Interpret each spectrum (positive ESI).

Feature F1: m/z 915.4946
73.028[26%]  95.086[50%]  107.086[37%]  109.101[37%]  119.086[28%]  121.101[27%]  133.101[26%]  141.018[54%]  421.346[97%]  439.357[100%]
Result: Fragments with one fitting formula: 109.101 C8H13+, 107.086 C8H11+, 95.086 C7H11+. No formula scored well. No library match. RT = 281 s

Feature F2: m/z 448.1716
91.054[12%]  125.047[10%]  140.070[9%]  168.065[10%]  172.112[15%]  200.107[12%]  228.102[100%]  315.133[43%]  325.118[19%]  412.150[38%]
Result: Losses from the precursor: 2 H2O to 412.150. Candidate ion formulas, none certain: C21H26N3O8+ 0.62; C19H31NO9P+ 0.36. If right, neutral C21H25N3O8, [M+H]+. If C21H26N3O8+: fragments: 315.133 C17H19N2O4+, 228.102 C14H14NO2+. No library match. RT = 274 s

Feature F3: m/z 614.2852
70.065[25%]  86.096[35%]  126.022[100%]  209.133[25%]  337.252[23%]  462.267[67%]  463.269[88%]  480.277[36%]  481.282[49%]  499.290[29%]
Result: Tentatively 3-Sulfocholyltaurine, CC(CCC(=O)NCCS(=O)(=O)O)C1CCC2C3C(O)CC4CC(OS(=O)(=O)O)CCC4(C)C3CC(O)C12C or a related isomer (C26H45NO10S2, [M+NH4]+). The selected precursor is its M+1 isotope peak. Confidence 0.52. RT = 269 s

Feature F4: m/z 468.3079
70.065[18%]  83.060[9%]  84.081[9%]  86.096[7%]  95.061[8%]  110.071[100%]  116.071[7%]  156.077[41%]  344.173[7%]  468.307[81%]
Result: Fragments: 156.077 C6H10N3O2+, 110.071 C5H8N3+. Tentative composition C24H42N3O6+. Class: Carboxylic acids and derivatives. Confidence 0.76. RT = 276 s

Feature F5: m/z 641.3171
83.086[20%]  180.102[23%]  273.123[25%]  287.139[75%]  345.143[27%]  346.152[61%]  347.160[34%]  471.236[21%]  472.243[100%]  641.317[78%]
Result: Fragments with one fitting formula: 83.086 C6H11+. No formula scored well. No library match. RT = 281 s

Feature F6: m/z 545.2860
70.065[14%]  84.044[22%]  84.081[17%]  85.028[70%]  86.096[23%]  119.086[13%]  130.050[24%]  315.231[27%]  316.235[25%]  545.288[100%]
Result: Fragments with one fitting formula: 130.050 C5H8NO3+, 86.096 C5H12N+, 85.028 C4H5O2+. Possible markers: 86.096 (leucine or isoleucine immonium). Candidate ion formulas, none certain: C29H41N2O8+ 0.10. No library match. RT = 270 s

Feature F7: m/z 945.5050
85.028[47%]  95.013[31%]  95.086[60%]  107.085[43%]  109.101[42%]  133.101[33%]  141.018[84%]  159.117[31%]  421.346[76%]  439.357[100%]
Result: Fragments with one fitting formula: 107.085 C8H11+, 95.086 C7H11+, 85.028 C4H5O2+. No formula scored well. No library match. RT = 281 s

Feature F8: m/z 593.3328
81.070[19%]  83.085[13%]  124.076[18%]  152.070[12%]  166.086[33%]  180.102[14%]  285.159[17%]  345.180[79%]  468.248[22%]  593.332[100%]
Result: Fragments: 468.248 C26H34N3O5+, 345.180 C19H25N2O4+, 166.086 C9H12NO2+. Tentatively Urobilinogen, CCC1=C(C)C(Cc2[nH]c(Cc3[nH]c(CC4NC(=O)C(C)=C4CC)c(C)c3CCC(=O)O)c(CCC(=O)O)c2C)NC1=O (C33H44N4O6, [M+H]+). Class: Tetrapyrroles and derivatives. Confidence 0.52. RT = 280 s.
Possible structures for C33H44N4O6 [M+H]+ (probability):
Urobilinogen, CCC1=C(C)C(Cc2[nH]c(Cc3[nH]c(CC4NC(=O)C(C)=C4CC)c(C)c3CCC(=O)O)c(CCC(=O)O)c2C)NC1=O 0.52
CCC1=C(C)C(Cc2[nH]c(Cc3[nH]c(CC4NC(=O)C(CC)=C4C)c(C)c3CCC(=O)O)c(CCC(=O)O)c2C)NC1=O 0.04
something else 0.44

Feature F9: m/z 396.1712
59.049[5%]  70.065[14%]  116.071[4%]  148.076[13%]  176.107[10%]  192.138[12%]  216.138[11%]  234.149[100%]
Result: Fragments with one fitting formula: 70.065 C4H8N+. Candidate ion formulas, none certain: C25H22N3O2+ 0.45. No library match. RT = 280 s

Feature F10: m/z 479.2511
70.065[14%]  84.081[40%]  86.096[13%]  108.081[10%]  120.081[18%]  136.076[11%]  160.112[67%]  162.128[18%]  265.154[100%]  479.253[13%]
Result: Fragments with one fitting formula: 162.128 C11H16N+, 160.112 C11H14N+, 84.081 C5H10N+. Possible markers: 84.081 (lysine or pipecolate immonium). No formula scored well. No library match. RT = 275 s

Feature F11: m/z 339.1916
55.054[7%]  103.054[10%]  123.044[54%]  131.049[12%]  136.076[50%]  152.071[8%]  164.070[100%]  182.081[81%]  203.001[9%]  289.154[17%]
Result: Candidate ion formulas, none certain: C17H27N2O5+ 0.88. If right, neutral C17H26N2O5, [M+H]+. If C17H27N2O5+: fragments: 289.154 C16H21N2O3+, 182.081 C9H12NO3+, 164.070 C9H10NO2+, 136.076 C8H10NO+, 131.049 C9H7O+, 123.044 C7H7O2+. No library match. RT = 273 s

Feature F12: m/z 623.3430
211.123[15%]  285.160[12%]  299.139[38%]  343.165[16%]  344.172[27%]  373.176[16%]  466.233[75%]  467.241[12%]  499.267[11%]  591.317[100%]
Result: Losses from the precursor: CH4O to 591.317. Fragment formulas: 591.317 C33H43N4O6+, 466.233 C26H32N3O5+, 299.139 C17H19N2O3+. Likely formula C34H46N4O7 ([M+H]+, ion C34H47N4O7+). Class: Tetrapyrroles and derivatives. Confidence 0.75. RT = 284 s

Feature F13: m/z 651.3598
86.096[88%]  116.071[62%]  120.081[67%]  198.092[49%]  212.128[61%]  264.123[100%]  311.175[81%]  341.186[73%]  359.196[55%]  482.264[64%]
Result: Main product ions: 311.175 C19H23N2O2+, 264.123 C14H18NO4+, 86.096 C5H12N+. Tentative composition C32H51N4O10+. Confidence 0.64. RT = 278 s

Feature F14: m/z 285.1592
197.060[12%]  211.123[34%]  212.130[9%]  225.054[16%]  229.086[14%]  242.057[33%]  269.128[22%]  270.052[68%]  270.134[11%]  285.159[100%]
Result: Probably not a sample metabolite as such: calcium adduct ion, CaC11H28NO3Na+. Confidence 0.57. RT = 285 s

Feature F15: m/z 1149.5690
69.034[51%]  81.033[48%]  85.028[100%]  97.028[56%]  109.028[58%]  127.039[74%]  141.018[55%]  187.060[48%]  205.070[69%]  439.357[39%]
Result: Peaks explained: 205.070 C8H13O6+, 127.039 C6H7O3+, 109.028 C6H5O2+, 85.028 C4H5O2+. Tentatively CC(=O)OC1CC(C)(C)CC2C3=CCC4C5(C)CCC(OC6OC(C(=O)O)C(O)C(OC7OCC(O)C(O)C7OC7OC(CO)C(O)C(O)C7O)C6OC6OC(CO)C(O)C(O)C6O)C(C)(C)C5CCC4(C)C3(C)CC(O)C12CO or a related isomer (C55H88O25, [M+H]+). Confidence 0.51. RT = 282 s

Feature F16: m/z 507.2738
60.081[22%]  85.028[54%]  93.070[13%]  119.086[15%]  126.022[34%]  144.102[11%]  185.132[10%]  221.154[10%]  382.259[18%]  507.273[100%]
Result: Peaks explained: 126.022 C2H8NO3S+, 85.028 C4H5O2+, 60.081 C3H10N+. Likely formula C23H42N2O8S ([M+H]+, ion C23H43N2O8S+). Confidence 0.76. RT = 283 s.
Possible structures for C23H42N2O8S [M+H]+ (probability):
C[N+](C)(C)CC(CC(=O)[O-])OC(=O)CCCCCCCC=CCCCC(=O)NCCS(=O)(=O)O (in silico) 0.11
something else 0.89

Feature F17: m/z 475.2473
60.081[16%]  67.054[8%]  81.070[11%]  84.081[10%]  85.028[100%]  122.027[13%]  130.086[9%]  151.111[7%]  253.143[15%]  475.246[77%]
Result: Peaks explained: 85.028 C4H5O2+, 60.081 C3H10N+. Likely formula C22H38N2O7S ([M+H]+, ion C22H39N2O7S+). Confidence 0.78. RT = 285 s.
Possible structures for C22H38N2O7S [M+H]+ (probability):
CCCCCC=CC(CC(=O)OC(CC(=O)[O-])C[N+](C)(C)C)SCC(NC(C)=O)C(=O)O (in silico) 0.15
something else 0.85

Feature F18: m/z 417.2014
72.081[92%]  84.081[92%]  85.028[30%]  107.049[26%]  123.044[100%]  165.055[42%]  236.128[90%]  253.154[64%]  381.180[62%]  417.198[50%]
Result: Losses from the precursor: 2 H2O to 381.180. Fragments with one fitting formula: 85.028 C4H5O2+, 84.081 C5H10N+, 72.081 C4H10N+. Possible markers: 84.081 (lysine or pipecolate immonium). Candidate ion formulas, none certain: C22H29N2O6+ 0.63. If right, neutral C22H28N2O6, [M+H]+. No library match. RT = 282 s

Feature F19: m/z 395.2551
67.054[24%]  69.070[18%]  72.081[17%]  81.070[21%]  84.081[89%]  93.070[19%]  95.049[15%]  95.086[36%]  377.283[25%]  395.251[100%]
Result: Candidate ion formulas, none certain: C21H35N2O5+ 0.88. If right, neutral C21H34N2O5, [M+H]+. If C21H35N2O5+: fragments: 95.086 C7H11+, 84.081 C5H10N+, 81.070 C6H9+, 67.054 C5H7+. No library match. RT = 272 s

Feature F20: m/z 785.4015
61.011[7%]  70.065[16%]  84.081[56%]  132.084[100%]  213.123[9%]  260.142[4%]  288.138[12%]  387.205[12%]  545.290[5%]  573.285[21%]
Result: Fragments: 132.084 C6H14NS+, 84.081 C5H10N+, 70.065 C4H8N+. Likely formula C38H56N8O8S ([M+H]+, ion C38H57N8O8S+). Confidence 0.79. RT = 269 s.
Possible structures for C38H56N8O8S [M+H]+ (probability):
CSCCC(C(=O)NC(CCC(N)=O)C(=O)NC(C(=O)NC(Cc1c[nH]c2ccccc12)C(=O)N1CCCC1C(=O)N1CCCC1C(=O)O)C(C)C)N(C)C (in silico) 0.10
something else 0.90

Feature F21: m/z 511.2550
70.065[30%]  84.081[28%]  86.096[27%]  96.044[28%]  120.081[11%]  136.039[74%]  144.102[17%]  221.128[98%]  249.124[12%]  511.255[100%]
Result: Fragments with one fitting formula: 86.096 C5H12N+, 84.081 C5H10N+, 70.065 C4H8N+. Possible markers: 86.096 (leucine or isoleucine immonium), 84.081 (lysine or pipecolate immonium), 70.065 (proline immonium). No formula scored well. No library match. RT = 268 s

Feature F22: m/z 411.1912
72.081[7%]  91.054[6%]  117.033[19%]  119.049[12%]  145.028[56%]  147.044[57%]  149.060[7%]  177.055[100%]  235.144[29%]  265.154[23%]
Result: Main product ions: 177.055 C10H9O3+, 147.044 C9H7O2+, 145.028 C9H5O2+. [M+H]+ of C23H26N2O5, probably COc1cc(C=CC(=O)NCCCCNC(=O)C=Cc2ccc(O)cc2)ccc1O. Class: Cinnamic acids and derivatives. Confidence 0.73. RT = 279 s.
Possible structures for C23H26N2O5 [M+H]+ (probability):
COc1cc(C=CC(=O)NCCCCNC(=O)C=Cc2ccc(O)cc2)ccc1O 0.73
Coumaroyl feruloylputrescine, COc1cc(C=CC(=O)N(CCCCN)C(=O)C=Cc2ccc(O)cc2)ccc1O 0.04
something else 0.23

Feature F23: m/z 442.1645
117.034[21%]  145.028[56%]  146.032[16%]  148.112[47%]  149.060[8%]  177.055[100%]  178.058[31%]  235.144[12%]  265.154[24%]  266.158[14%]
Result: Fragments with one fitting formula: 148.112 C10H14N+. Candidate ion formulas, none certain: C19H28N3O7S+ 0.18. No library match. RT = 283 s

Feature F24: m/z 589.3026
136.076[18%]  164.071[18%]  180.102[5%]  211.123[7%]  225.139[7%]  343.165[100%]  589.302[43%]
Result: Main product ions: 343.165 C19H23N2O4+, 164.071 C9H10NO2+, 136.076 C8H10NO+. Tentatively C=CC1=C(C)C(CC2=NC(=Cc3[nH]c(CC4NC(=O)C(C)=C4CC)c(C)c3CCC(=O)O)C(CCC(=O)O)=C2C)NC1=O (C33H40N4O6, [M+H]+). Class: Tetrapyrroles and derivatives. Confidence 0.64. RT = 283 s.
Possible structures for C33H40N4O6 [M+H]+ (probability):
C=CC1=C(C)C(CC2=NC(=Cc3[nH]c(CC4NC(=O)C(C)=C4CC)c(C)c3CCC(=O)O)C(CCC(=O)O)=C2C)NC1=O 0.64
something else 0.36

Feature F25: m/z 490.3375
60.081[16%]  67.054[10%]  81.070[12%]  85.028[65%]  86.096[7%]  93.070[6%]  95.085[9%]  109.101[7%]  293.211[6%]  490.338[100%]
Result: Fragment formulas: 85.028 C4H5O2+, 60.081 C3H10N+. Tentatively the lipid CAR 18:1;O4 (C25H47NO8, [M+H]+). Confidence 0.88. RT = 280 s

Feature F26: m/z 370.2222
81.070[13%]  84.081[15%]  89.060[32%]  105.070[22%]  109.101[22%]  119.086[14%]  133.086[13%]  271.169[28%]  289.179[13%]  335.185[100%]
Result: Losses from the precursor: H2O + NH3 to 335.185. Tentative composition C19H32NO6+. Confidence 0.72. RT = 270 s

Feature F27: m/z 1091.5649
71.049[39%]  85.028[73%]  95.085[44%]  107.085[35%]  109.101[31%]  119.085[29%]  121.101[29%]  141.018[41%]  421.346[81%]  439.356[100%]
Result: Fragments with one fitting formula: 107.085 C8H11+, 95.085 C7H11+, 85.028 C4H5O2+. No formula scored well. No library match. RT = 272 s

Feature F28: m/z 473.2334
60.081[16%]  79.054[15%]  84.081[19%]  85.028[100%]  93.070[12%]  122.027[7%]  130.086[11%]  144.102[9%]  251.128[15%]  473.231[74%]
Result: Tentative composition C22H37N2O7S+. A better scan would help confirm this. Confidence 0.75. RT = 269 s

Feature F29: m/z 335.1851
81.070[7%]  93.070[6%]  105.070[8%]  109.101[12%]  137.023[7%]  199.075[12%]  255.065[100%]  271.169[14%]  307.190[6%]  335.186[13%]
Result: Losses from the precursor: CH2O2 + H2O to 271.169. Peaks explained: 271.169 C18H23O2+, 137.023 C7H5O3+, 109.101 C8H13+, 105.070 C8H9+. Tentative composition C19H27O5+. Some main peaks are unassigned, so the spectrum may be mixed. RT = 269 s

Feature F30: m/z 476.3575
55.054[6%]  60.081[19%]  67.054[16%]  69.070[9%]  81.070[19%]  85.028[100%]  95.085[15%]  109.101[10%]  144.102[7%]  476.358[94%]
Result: Fragment formulas: 85.028 C4H5O2+, 60.081 C3H10N+. Tentatively the lipid CAR 18:0;O3 (C25H49NO7, [M+H]+). Confidence 0.79. RT = 285 s

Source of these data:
Source: Mus musculus
MS platform: Q Exactive
Study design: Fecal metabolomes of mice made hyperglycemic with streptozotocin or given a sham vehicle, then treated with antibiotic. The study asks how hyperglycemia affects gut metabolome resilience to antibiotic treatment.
Method: Q Exactive
Material: feces
Strain: C57BL/6J
Title: Hyperglycemic Gut Antibiotic Resilience
